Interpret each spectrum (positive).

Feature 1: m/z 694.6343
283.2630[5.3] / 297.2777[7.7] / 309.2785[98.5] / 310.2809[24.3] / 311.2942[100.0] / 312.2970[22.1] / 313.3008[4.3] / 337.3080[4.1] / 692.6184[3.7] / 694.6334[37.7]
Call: Best ion formula, uncertain: C43H84NO5+. tR 12.4 min.
Peak formulas, by exact mass: 283.2630 C18H35O2+; 297.2777 C19H37O2+; 309.2785 C20H37O2+; 311.2942 C20H39O2+; 337.3080 C22H41O2+; 694.6334 C43H84NO5+ (precursor)
Ranked candidates for C43H84NO5 [M]+: CCCCCCCCC=CCCCCCCCC(=O)OCC[N+](C)(CCO)CCOC(=O)CCCCCCCCCCCCCCCCC 0.48; not listed 0.52

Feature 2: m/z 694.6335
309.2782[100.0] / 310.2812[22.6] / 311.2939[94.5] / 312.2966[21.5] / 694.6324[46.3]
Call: Best ion formula, uncertain: C43H84NO5+. tR 12.5 min.
Peak formulas, by exact mass: 309.2782 C20H37O2+; 311.2939 C20H39O2+; 694.6324 C43H84NO5+ (precursor)
Ranked candidates for C43H84NO5 [M]+: CCCCCCCCC=CCCCCCCCC(=O)OCC[N+](C)(CCO)CCOC(=O)CCCCCCCCCCCCCCCCC 0.48; not listed 0.52

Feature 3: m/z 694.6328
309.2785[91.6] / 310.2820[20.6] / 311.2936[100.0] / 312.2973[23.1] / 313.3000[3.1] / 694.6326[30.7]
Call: Best ion formula, uncertain: C43H84NO5+. tR 12.5 min.
Peak formulas, by exact mass: 309.2785 C20H37O2+; 311.2936 C20H39O2+; 694.6326 C43H84NO5+ (precursor)
Ranked candidates for C43H84NO5 [M]+: CCCCCCCCC=CCCCCCCCC(=O)OCC[N+](C)(CCO)CCOC(=O)CCCCCCCCCCCCCCCCC 0.48; not listed 0.52

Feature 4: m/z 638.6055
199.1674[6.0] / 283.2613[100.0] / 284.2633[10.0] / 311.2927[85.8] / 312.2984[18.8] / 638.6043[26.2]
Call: Best ion formula, uncertain: C40H80NO4+. tR 12.5 min.
Peak formulas, by exact mass: 199.1674 C12H23O2+; 283.2613 C18H35O2+; 311.2927 C20H39O2+; 638.6043 C40H80NO4+ (precursor)

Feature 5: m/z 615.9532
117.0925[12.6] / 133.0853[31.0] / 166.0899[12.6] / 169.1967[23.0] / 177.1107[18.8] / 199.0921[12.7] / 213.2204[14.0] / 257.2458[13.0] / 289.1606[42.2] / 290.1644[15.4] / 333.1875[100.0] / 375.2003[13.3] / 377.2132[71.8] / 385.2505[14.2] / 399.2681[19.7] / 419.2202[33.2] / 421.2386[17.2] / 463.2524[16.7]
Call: Fragments with one fitting formula: 169.1967 C12H25+, 117.0925 C6H13O2+. Formula: undetermined. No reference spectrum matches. tR 12.7 min.

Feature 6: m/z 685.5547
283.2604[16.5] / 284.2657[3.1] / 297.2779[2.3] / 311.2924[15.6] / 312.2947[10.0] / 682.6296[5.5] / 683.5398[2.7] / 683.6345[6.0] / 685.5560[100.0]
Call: Tentative formulas, best first: C40H78O6P+ 0.21. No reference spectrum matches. tR 13.4 min.

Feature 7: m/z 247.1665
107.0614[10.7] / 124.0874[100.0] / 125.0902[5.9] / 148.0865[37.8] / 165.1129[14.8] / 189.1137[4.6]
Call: Best ion formula, uncertain: C12H19N6+. tR 14.2 min.
Peak formulas, by exact mass: 107.0614 C6H7N2+; 124.0874 C6H10N3+; 148.0865 C8H10N3+ (C4H9N3 lost); 165.1129 C8H13N4+ (C4H6N2 lost); 189.1137 C10H13N4+ (C2H6N2 lost)

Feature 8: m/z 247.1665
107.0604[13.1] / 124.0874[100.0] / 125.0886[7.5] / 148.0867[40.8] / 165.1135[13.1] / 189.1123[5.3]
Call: Best ion formula, uncertain: C12H19N6+. tR 14.3 min.
Peak formulas, by exact mass: 107.0604 C6H7N2+; 124.0874 C6H10N3+; 148.0867 C8H10N3+ (C4H9N3 lost); 165.1135 C8H13N4+ (C4H6N2 lost); 189.1123 C10H13N4+ (C2H6N2 lost)

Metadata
Species named by the depositors: Homo sapiens
Instrument: maXis
Health: no asthma
Material: child mattress dust
Data set: Mattress Dust
